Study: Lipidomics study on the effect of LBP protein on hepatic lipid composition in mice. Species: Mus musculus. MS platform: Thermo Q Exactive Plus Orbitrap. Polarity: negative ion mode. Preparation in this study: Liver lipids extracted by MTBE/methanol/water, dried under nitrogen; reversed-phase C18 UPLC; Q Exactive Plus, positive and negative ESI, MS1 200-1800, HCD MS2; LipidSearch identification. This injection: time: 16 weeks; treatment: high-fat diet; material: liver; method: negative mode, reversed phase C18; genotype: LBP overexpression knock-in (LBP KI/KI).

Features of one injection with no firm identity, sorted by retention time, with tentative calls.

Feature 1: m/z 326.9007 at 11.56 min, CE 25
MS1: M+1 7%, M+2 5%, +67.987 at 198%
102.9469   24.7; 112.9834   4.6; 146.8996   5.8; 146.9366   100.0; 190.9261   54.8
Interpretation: Likely inorganic or metal-containing ion.

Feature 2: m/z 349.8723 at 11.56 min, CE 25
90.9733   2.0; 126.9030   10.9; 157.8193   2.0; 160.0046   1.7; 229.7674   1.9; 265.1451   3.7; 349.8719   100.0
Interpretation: Likely inorganic or metal-containing ion.

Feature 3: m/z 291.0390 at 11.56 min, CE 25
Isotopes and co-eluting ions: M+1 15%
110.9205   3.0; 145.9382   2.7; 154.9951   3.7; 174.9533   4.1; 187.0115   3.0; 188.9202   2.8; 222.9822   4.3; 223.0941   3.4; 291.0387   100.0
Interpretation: Likely inorganic or metal-containing ion.

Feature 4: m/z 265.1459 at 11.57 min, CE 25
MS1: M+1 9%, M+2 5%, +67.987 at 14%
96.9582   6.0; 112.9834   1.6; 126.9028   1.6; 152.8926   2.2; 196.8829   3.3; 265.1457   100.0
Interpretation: Likely inorganic or metal-containing ion.

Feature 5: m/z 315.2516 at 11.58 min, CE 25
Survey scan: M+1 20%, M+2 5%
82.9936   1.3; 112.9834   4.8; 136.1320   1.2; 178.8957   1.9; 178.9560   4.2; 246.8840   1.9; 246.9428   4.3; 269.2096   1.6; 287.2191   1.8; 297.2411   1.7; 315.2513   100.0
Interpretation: Best ion formula, uncertain: C18H35O4-. This scan alone may not settle the call.

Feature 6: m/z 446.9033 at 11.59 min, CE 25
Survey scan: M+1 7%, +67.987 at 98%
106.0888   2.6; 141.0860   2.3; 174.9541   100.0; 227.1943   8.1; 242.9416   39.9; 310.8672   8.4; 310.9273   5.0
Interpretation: Likely inorganic or metal-containing ion.

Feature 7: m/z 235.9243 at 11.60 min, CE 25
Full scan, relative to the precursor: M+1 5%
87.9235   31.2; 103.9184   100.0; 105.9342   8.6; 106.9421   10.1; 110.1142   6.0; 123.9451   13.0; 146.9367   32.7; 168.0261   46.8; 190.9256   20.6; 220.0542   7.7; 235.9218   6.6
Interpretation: Likely inorganic or metal-containing ion.

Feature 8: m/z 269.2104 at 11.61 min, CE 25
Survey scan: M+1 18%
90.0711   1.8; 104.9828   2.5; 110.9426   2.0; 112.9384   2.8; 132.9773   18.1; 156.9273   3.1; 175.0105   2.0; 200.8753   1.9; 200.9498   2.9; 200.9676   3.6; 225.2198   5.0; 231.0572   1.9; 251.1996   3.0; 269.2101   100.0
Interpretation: Best ion formula, uncertain: C16H29O3-. This scan alone may not settle the call.
